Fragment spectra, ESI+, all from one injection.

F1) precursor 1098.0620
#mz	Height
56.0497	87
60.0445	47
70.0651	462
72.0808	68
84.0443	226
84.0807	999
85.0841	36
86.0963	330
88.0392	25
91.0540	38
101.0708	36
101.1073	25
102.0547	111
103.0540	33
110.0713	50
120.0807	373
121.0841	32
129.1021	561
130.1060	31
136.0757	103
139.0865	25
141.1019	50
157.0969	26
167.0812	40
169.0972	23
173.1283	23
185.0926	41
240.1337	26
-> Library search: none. No formula scored well. Fragments with one fitting formula: 129.1021 C6H13N2O+, 120.0807 C8H10N+, 86.0963 C5H12N+, 84.0807 C5H10N+, 70.0651 C4H8N+. Observed at 304 s.

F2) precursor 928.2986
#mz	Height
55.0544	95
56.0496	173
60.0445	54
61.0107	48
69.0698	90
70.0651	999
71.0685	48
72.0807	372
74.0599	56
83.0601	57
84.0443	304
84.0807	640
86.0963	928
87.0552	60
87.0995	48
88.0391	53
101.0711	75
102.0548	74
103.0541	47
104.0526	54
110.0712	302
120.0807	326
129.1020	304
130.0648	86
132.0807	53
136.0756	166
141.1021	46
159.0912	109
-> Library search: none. No formula scored well. Fragments with one fitting formula: 120.0807 C8H10N+, 86.0963 C5H12N+, 84.0807 C5H10N+, 72.0807 C4H10N+, 70.0651 C4H8N+. Observed at 304 s.

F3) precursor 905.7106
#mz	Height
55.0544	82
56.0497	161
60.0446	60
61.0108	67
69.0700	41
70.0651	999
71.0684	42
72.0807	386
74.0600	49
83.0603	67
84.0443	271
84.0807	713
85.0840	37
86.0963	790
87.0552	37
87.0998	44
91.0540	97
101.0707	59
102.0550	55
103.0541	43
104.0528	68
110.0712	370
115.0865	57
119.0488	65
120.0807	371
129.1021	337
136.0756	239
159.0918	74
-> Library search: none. No formula scored well. Fragments with one fitting formula: 120.0807 C8H10N+, 86.0963 C5H12N+, 84.0807 C5H10N+, 72.0807 C4H10N+, 70.0651 C4H8N+. Observed at 305 s.

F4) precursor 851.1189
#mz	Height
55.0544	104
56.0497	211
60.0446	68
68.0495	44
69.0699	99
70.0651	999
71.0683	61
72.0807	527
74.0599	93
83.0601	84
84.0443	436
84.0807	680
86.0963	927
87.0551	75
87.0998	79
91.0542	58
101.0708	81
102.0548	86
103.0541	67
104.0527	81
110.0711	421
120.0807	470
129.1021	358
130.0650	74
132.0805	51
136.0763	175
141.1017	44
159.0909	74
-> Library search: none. No formula scored well. Fragments with one fitting formula: 120.0807 C8H10N+, 86.0963 C5H12N+, 84.0807 C5H10N+, 72.0807 C4H10N+, 70.0651 C4H8N+. Observed at 305 s.

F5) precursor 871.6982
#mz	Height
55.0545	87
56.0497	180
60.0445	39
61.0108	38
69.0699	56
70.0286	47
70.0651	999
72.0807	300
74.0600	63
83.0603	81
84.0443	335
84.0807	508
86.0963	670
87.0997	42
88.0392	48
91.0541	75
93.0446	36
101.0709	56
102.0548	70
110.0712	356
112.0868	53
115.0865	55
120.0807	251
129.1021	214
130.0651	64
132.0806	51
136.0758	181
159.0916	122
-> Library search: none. No formula scored well. Fragments with one fitting formula: 110.0712 C5H8N3+, 86.0963 C5H12N+, 84.0807 C5H10N+, 84.0443 C4H6NO+, 70.0651 C4H8N+. Observed at 305 s.

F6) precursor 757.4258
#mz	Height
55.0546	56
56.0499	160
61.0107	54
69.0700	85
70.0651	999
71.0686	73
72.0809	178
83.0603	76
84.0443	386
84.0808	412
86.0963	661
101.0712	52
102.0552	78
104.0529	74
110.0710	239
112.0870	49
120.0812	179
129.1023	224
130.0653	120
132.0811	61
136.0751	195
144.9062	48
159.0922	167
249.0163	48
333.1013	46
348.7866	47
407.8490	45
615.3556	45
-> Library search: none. No formula scored well. Fragments with one fitting formula: 110.0710 C5H8N3+, 86.0963 C5H12N+, 84.0808 C5H10N+, 84.0443 C4H6NO+, 70.0651 C4H8N+. Observed at 306 s.

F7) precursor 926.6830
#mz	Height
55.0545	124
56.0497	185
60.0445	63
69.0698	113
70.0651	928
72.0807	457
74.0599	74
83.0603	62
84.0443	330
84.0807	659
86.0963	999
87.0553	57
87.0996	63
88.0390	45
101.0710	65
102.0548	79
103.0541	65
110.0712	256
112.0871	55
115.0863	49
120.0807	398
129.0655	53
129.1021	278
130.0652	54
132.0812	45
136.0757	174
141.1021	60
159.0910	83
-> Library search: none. No formula scored well. Fragments with one fitting formula: 120.0807 C8H10N+, 86.0963 C5H12N+, 84.0807 C5H10N+, 72.0807 C4H10N+, 70.0651 C4H8N+. Observed at 306 s.

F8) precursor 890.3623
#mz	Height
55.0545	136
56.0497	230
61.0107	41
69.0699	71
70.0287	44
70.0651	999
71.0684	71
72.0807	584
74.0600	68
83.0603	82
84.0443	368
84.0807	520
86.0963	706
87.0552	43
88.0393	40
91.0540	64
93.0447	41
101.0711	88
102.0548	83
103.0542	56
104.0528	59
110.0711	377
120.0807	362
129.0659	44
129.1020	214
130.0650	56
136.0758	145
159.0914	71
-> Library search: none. No formula scored well. Fragments with one fitting formula: 110.0711 C5H8N3+, 86.0963 C5H12N+, 84.0807 C5H10N+, 72.0807 C4H10N+, 70.0651 C4H8N+. Observed at 306 s.

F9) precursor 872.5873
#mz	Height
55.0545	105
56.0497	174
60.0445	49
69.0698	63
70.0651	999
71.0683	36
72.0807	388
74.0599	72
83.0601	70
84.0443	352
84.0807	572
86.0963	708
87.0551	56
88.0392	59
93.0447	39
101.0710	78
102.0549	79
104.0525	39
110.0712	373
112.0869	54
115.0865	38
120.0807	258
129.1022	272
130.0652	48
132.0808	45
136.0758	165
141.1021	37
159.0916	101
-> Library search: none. No formula scored well. Fragments with one fitting formula: 110.0712 C5H8N3+, 86.0963 C5H12N+, 84.0807 C5H10N+, 72.0807 C4H10N+, 70.0651 C4H8N+. Observed at 306 s.

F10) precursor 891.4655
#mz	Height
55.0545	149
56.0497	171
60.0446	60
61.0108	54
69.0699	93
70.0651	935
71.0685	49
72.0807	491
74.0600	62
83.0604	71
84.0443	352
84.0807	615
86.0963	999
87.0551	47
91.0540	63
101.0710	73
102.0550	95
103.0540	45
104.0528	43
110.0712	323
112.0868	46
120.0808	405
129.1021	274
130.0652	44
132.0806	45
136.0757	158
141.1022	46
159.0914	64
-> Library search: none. No formula scored well. Fragments with one fitting formula: 120.0808 C8H10N+, 86.0963 C5H12N+, 84.0807 C5H10N+, 72.0807 C4H10N+, 70.0651 C4H8N+. Observed at 307 s.

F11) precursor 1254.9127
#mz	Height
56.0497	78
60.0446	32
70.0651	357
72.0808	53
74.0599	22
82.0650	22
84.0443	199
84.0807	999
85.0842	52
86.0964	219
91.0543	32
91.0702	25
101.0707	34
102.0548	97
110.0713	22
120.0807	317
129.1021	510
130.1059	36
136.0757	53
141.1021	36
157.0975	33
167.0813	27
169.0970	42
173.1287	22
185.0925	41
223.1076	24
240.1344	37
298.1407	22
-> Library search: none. No formula scored well. Fragments with one fitting formula: 129.1021 C6H13N2O+, 120.0807 C8H10N+, 86.0964 C5H12N+, 84.0807 C5H10N+, 70.0651 C4H8N+. Observed at 307 s.

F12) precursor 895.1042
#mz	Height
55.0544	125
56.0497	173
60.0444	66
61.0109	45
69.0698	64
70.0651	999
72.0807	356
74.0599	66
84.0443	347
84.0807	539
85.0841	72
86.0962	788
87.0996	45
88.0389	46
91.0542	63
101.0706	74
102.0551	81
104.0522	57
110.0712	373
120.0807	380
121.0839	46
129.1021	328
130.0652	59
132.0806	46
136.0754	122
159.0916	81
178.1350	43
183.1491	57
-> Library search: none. No formula scored well. Fragments with one fitting formula: 120.0807 C8H10N+, 110.0712 C5H8N3+, 86.0962 C5H12N+, 84.0807 C5H10N+, 70.0651 C4H8N+. Observed at 307 s.

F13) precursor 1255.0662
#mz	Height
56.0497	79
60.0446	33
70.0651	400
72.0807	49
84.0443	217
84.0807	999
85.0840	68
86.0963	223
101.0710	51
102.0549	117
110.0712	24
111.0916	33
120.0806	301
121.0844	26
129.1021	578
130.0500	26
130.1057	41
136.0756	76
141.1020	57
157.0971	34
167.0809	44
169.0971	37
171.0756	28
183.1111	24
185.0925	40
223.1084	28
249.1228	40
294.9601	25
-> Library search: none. No formula scored well. Fragments with one fitting formula: 129.1021 C6H13N2O+, 120.0806 C8H10N+, 86.0963 C5H12N+, 84.0807 C5H10N+, 70.0651 C4H8N+. Observed at 307 s.

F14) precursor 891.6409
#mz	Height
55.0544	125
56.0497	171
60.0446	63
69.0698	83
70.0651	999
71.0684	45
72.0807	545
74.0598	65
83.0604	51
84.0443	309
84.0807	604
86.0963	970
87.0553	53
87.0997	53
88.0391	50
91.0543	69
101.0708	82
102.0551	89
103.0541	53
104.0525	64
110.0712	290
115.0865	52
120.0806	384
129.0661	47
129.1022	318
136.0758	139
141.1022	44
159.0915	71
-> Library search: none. No formula scored well. Fragments with one fitting formula: 120.0806 C8H10N+, 86.0963 C5H12N+, 84.0807 C5H10N+, 72.0807 C4H10N+, 70.0651 C4H8N+. Observed at 307 s.

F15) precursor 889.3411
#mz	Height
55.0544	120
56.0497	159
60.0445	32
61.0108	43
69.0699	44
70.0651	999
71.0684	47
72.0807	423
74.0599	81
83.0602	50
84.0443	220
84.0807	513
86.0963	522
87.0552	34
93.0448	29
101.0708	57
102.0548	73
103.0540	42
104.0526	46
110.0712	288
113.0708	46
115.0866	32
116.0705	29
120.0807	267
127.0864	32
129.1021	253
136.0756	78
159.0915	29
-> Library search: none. No formula scored well. Fragments with one fitting formula: 110.0712 C5H8N3+, 86.0963 C5H12N+, 84.0807 C5H10N+, 72.0807 C4H10N+, 70.0651 C4H8N+. Observed at 307 s.

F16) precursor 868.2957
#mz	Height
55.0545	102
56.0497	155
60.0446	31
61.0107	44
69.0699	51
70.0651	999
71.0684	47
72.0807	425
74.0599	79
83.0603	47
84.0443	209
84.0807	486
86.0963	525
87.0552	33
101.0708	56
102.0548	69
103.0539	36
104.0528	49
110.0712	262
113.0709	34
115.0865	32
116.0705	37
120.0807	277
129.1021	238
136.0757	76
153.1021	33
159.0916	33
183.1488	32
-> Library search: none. No formula scored well. Fragments with one fitting formula: 120.0807 C8H10N+, 86.0963 C5H12N+, 84.0807 C5H10N+, 72.0807 C4H10N+, 70.0651 C4H8N+. Observed at 308 s.

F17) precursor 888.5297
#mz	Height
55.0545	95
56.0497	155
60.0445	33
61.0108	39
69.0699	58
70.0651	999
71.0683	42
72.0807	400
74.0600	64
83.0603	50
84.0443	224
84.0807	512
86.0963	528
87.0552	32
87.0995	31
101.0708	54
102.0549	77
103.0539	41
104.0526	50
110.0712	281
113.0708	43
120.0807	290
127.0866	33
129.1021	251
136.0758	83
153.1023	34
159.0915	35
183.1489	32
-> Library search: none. No formula scored well. Fragments with one fitting formula: 120.0807 C8H10N+, 86.0963 C5H12N+, 84.0807 C5H10N+, 72.0807 C4H10N+, 70.0651 C4H8N+. Observed at 308 s.

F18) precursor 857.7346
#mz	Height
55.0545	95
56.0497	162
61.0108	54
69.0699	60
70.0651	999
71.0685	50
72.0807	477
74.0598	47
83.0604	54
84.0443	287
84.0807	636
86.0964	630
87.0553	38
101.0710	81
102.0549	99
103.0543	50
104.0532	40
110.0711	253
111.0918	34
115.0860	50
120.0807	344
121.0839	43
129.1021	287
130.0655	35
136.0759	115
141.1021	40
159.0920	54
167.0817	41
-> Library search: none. No formula scored well. Fragments with one fitting formula: 120.0807 C8H10N+, 86.0964 C5H12N+, 84.0807 C5H10N+, 72.0807 C4H10N+, 70.0651 C4H8N+. Observed at 308 s.

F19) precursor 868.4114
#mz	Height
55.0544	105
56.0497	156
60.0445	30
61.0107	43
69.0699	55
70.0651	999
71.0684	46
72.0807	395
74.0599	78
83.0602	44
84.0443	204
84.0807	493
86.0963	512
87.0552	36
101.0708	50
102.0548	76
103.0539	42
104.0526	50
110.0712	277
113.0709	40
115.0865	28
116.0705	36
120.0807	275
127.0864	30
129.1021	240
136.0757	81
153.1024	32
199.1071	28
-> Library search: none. No formula scored well. Fragments with one fitting formula: 110.0712 C5H8N3+, 86.0963 C5H12N+, 84.0807 C5H10N+, 72.0807 C4H10N+, 70.0651 C4H8N+. Observed at 308 s.

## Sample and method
Sample origin: Mus musculus
MS platform: Q Exactive
Sample: genotype: wild type; material: kidney; extract: 70% methanol
Data set: BAAT knockout mouse metabolome
Tags: Mouse, bile acid, BAAT
MassIVE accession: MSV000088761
